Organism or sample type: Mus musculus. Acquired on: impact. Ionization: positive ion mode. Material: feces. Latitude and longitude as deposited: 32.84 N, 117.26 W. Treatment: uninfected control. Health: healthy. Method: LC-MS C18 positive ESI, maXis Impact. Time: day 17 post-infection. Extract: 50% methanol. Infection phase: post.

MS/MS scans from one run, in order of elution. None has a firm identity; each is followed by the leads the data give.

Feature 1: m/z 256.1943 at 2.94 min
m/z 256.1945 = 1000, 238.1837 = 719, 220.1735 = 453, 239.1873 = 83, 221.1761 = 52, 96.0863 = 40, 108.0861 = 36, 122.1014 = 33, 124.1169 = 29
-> Likely formula C14H25NO3 ([M+H]+, ion C14H26NO3+). A better scan would help confirm this.
Fragment ions: 238.1837 C14H24NO2+ (H2O lost); 256.1945 C14H26NO3+ precursor

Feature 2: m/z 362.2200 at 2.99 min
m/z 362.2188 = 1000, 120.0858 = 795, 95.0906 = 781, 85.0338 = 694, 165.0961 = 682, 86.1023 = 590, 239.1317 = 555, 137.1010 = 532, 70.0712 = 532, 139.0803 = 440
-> Tentative composition C17H32NO7+. Some main peaks are unassigned, so the spectrum may be mixed.

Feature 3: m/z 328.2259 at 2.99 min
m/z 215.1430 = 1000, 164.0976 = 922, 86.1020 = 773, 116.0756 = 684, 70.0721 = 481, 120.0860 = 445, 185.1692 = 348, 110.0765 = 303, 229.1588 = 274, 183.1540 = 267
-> Likely formula C16H29N3O4 ([M+H]+, ion C16H30N3O4+). Some main peaks are unassigned, so the spectrum may be mixed.

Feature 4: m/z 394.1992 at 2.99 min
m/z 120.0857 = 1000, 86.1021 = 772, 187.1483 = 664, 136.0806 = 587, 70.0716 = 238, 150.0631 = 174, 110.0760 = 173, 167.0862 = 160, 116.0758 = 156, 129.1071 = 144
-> Tentative composition C19H28N3O6+. A better scan would help confirm this.

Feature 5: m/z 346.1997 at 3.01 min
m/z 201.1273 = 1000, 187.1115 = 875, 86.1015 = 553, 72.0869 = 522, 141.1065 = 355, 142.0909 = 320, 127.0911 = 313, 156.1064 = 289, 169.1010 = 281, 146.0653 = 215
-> Likely formula C15H27N3O6 ([M+H]+, ion C15H28N3O6+). Some main peaks are unassigned, so the spectrum may be mixed.

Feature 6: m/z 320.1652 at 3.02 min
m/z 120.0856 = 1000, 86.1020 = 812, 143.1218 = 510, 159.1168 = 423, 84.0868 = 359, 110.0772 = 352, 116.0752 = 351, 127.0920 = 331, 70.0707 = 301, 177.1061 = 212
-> Ion formula C13H26N3O4S+; adduct and structure open. A better scan would help confirm this. Some main peaks are unassigned, so the spectrum may be mixed.

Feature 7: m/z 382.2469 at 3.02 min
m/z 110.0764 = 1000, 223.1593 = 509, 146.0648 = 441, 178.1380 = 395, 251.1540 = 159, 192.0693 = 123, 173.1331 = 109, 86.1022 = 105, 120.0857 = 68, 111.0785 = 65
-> Tentative composition C18H32N5O4+. Some main peaks are unassigned, so the spectrum may be mixed.

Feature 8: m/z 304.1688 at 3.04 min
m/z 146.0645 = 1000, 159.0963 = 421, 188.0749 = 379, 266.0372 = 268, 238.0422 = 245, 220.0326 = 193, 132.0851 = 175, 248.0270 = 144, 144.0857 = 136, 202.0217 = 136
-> Ion formula C16H22N3O3+; adduct and structure open. A better scan would help confirm this. Some main peaks are unassigned, so the spectrum may be mixed.

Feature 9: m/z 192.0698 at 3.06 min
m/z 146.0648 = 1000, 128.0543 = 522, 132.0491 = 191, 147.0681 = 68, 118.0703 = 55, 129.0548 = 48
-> [M+H]+ of C7H13NO3S; best candidate, uncertain: N-acetyl-dl-methionine, CSCCC(NC(C)=O)C(=O)O. Class: Carboxylic acids and derivatives.
Ranked candidates for C7H13NO3S [M+H]+: N-acetyl-dl-methionine, CSCCC(NC(C)=O)C(=O)O (0.52); CC(=O)CNC(CCS)C(=O)O (0.05); something else (0.43)
Fragment ions: 118.0703 C5H12NS+ (C2H2O3 lost); 128.0543 C6H10NS+ (CH2O2 + H2O lost); 132.0491 C5H10NOS+ (C2H4O2 lost); 146.0648 C6H12NOS+ (CH2O2 lost)

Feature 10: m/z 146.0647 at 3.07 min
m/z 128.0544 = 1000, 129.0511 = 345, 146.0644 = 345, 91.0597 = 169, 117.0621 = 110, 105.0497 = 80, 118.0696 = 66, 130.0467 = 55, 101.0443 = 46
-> Likely formula C6H11NOS ([M+H]+, ion C6H12NOS+). A better scan would help confirm this.
Fragment ions: 91.0597 C4H11S+ (C2HNO lost); 118.0696 C5H12NS+ (CO lost); 128.0544 C6H10NS+ (H2O lost); 146.0644 C6H12NOS+ precursor

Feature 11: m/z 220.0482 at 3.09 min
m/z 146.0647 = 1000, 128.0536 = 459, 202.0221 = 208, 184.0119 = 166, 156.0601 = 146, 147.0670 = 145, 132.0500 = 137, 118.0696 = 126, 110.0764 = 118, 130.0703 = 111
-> Candidate ion formulas, none certain: C8H14NO2S2+ 0.20.

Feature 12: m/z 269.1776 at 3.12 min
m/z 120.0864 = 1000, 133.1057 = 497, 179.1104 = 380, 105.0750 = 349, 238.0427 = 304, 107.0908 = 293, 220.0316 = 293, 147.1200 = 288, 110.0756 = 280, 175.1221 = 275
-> Tentative composition C15H25O4+. A better scan would help confirm this. Some main peaks are unassigned, so the spectrum may be mixed.

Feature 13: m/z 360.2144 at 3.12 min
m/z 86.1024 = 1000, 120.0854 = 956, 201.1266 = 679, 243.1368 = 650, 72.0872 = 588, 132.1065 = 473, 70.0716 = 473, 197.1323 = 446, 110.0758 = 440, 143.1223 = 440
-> Ion formula C16H30N3O6+; adduct and structure open. A better scan would help confirm this.

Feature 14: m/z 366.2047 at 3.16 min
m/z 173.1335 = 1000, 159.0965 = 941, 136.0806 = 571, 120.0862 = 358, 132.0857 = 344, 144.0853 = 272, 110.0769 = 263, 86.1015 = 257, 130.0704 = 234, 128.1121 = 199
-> Tentative composition C18H28N3O5+. A better scan would help confirm this.

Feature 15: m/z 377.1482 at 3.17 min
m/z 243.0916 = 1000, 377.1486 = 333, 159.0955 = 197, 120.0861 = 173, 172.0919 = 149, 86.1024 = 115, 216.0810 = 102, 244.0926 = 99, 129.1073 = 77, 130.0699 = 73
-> [M+H]+ of C17H20N4O6; best candidate, uncertain: Riboflavin, Cc1cc2nc3c(=O)[nH]c(=O)nc-3n(CC(O)C(O)C(O)CO)c2cc1C. Class: Pteridines and derivatives.
Ranked candidates for C17H20N4O6 [M+H]+: Riboflavin, Cc1cc2nc3c(=O)[nH]c(=O)nc-3n(CC(O)C(O)C(O)CO)c2cc1C (0.58); Cc1ccc2c(nc3c(=O)[nH]c(=O)nc-3n2CC(O)C(O)C(O)CO)c1C (0.10); Cc1cc2nc3[nH]c(=O)n(CC(O)C(O)C(O)CO)c(=O)c3nc2cc1C (0.03); something else (0.29)
Fragment ions: 216.0810 C16H10N+ (CH11N3O6 lost); 377.1486 C17H21N4O6+ precursor

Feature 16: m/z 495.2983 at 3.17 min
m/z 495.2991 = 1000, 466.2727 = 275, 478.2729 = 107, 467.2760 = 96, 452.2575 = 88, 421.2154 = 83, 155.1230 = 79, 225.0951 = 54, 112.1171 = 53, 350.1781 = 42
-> Likely formula C28H38N4O4 ([M+H]+, ion C28H39N4O4+). Class: Macrolactams.
Ranked candidates for C28H38N4O4 [M+H]+: O=C1CC2NCCCNCCCCN(CCCN1)C(=O)CCc1ccc(O)c(c1)Oc1ccc2cc1 (in silico) (0.17); something else (0.83)
Fragment ions: 350.1781 C22H24NO3+ (C6H15N3O lost); 421.2154 C25H29N2O4+ (C3H10N2 lost); 452.2575 C26H34N3O4+ (C2H5N lost); 466.2727 C27H36N3O4+ (CH3N lost); 478.2729 C28H36N3O4+ (NH3 lost); 495.2991 C28H39N4O4+ precursor

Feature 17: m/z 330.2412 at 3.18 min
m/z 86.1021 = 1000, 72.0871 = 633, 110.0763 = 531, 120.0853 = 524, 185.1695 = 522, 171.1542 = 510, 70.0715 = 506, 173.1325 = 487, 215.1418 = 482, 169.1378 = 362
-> Tentative composition C16H32N3O4+. A better scan would help confirm this. Some main peaks are unassigned, so the spectrum may be mixed.

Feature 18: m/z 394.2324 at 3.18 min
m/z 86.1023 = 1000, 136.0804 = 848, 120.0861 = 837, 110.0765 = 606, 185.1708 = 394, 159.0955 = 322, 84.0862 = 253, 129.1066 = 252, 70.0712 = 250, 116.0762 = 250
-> Tentative composition C20H32N3O5+. A better scan would help confirm this. Some main peaks are unassigned, so the spectrum may be mixed.

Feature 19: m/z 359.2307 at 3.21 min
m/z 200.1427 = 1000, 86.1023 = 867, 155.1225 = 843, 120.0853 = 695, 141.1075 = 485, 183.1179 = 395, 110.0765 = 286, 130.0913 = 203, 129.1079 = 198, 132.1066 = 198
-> Tentative composition C16H31N4O5+. A better scan would help confirm this. Some main peaks are unassigned, so the spectrum may be mixed.

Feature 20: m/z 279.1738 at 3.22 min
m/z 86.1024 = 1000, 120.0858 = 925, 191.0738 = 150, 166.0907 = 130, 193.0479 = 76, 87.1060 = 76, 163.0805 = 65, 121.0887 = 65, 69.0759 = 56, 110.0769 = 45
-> Tentative composition C15H23N2O3+. A better scan would help confirm this. Some main peaks are unassigned, so the spectrum may be mixed.

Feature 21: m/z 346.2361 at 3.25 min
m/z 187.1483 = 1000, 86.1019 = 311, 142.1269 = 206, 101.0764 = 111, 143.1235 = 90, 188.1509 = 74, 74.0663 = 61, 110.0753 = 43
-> Likely formula C16H31N3O5 ([M+H]+, ion C16H32N3O5+). A better scan would help confirm this.
Fragment ions: 187.1483 C14H19+ (C2H13N3O5 lost)

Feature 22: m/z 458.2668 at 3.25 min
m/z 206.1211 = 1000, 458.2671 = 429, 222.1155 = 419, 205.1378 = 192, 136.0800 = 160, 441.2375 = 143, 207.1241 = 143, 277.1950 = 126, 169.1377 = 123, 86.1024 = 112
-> Likely formula C25H35N3O5 ([M+H]+, ion C25H36N3O5+).

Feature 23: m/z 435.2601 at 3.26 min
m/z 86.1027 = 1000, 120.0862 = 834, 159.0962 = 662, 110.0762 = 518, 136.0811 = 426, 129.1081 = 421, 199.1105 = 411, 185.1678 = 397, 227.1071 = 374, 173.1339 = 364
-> Tentative composition C22H35N4O5+. This spectrum alone may not be enough to confirm it.

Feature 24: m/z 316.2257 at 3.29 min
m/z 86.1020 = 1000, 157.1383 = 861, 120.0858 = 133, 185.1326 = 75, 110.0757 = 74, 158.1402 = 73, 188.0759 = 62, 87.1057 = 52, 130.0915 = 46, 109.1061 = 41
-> Likely formula C15H29N3O4 ([M+H]+, ion C15H30N3O4+). Some main peaks are unassigned, so the spectrum may be mixed.

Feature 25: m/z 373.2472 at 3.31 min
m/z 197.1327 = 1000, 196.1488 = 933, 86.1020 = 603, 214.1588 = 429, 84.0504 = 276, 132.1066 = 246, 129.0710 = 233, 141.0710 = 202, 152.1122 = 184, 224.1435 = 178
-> [M+H]+ of C17H32N4O5; a weak lead is Gln-Leu-Ile, CCC(C)C(NC(=O)C(CC(C)C)NC(=O)C(N)CCC(N)=O)C(=O)O or something close to it.
Ranked candidates for C17H32N4O5 [M+H]+: Gln-Ile-Leu, CCC(C)C(NC(=O)C(N)CCC(N)=O)C(=O)NC(CC(C)C)C(=O)O (0.13); Gln-Leu-Leu, CC(C)CC(NC(=O)C(CC(C)C)NC(=O)C(N)CCC(N)=O)C(=O)O (0.12); Gln-Leu-Ile, CCC(C)C(NC(=O)C(CC(C)C)NC(=O)C(N)CCC(N)=O)C(=O)O (0.08); Gln-Ile-Ile, CCC(C)C(NC(=O)C(NC(=O)C(N)CCC(N)=O)C(C)CC)C(=O)O (0.06); something else (0.61)
Fragment ions: 129.0710 C10H9+; 141.0710 C11H9+; 197.1327 C15H17+ (C2H16N4O5 lost); 214.1588 C15H20N+ (C2H13N3O5 lost); 224.1435 C16H18N+ (CH15N3O5 lost)

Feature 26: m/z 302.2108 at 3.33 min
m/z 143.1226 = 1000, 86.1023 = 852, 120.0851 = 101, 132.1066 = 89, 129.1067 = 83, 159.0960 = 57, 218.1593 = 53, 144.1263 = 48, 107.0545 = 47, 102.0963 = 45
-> Tentative composition C14H28N3O4+. Some main peaks are unassigned, so the spectrum may be mixed.

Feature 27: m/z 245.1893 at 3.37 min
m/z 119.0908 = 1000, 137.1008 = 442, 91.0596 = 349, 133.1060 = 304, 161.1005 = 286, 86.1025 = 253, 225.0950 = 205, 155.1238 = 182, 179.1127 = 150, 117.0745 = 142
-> Tentative composition C17H25O+. This spectrum alone may not be enough to confirm it. Some main peaks are unassigned, so the spectrum may be mixed.

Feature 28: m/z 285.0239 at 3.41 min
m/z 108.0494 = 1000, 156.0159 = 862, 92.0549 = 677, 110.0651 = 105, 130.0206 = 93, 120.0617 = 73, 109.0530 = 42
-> Likely Sulfachloropyridazine, Nc1ccc(S(=O)(=O)Nc2ccc(Cl)nn2)cc1 (C10H9ClN4O2S, [M+H]+). Some main peaks are unassigned, so the spectrum may be mixed.

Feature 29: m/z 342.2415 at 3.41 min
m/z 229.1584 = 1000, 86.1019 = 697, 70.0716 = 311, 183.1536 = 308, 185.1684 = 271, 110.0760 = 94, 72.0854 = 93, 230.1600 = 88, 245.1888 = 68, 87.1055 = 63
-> Likely formula C17H31N3O4 ([M+H]+, ion C17H32N3O4+). Some main peaks are unassigned, so the spectrum may be mixed.

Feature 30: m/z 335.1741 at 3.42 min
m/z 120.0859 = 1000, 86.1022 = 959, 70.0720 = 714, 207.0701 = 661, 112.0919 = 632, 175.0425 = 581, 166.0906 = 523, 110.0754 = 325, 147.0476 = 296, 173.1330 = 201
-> Tentative composition C16H23N4O4+. A better scan would help confirm this. Some main peaks are unassigned, so the spectrum may be mixed.

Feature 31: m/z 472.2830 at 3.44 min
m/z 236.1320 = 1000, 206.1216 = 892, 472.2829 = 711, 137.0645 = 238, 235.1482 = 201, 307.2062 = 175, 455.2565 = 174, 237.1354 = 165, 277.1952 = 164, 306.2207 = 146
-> Tentative composition C26H38N3O5+.
Ranked candidates for C26H37N3O5 [M+H]+: COc1cc(CCC(=O)NCCCN(CCCCN)C(=O)CCc2ccc(O)cc2)ccc1O (in silico) (0.07); COc1cc(CCC(=O)NCCCCNCCCNC(=O)CCc2ccc(O)cc2)ccc1O (in silico) (0.03); something else (0.90)
Fragment ions: 235.1482 C18H19+; 455.2565 C26H35N2O5+ (NH3 lost); 472.2829 C26H38N3O5+ precursor

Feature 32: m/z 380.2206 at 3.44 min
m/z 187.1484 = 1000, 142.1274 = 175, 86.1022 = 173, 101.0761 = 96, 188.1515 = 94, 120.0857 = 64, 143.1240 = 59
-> Likely formula C19H29N3O5 ([M+H]+, ion C19H30N3O5+). Class: Polypeptides.
Ranked candidates for C19H29N3O5 [M+H]+: Thr-Leu-Phe, CC(C)CC(NC(=O)C(N)C(C)O)C(=O)NC(Cc1ccccc1)C(=O)O (0.12); Thr-Ile-Phe, CCC(C)C(NC(=O)C(N)C(C)O)C(=O)NC(Cc1ccccc1)C(=O)O (0.11); something else (0.77)
Fragment ions: 187.1484 C14H19+ (C5H11N3O5 lost)

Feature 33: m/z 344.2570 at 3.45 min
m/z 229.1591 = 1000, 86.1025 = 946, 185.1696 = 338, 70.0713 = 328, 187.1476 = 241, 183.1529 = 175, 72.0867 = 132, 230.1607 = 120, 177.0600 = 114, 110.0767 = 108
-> Likely formula C17H33N3O4 ([M+H]+, ion C17H34N3O4+). Some main peaks are unassigned, so the spectrum may be mixed.

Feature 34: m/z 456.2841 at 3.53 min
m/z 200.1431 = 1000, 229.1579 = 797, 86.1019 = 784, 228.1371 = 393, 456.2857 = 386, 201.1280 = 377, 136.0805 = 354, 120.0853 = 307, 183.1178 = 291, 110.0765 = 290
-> Tentative composition C21H38N5O6+. This spectrum alone may not be enough to confirm it.
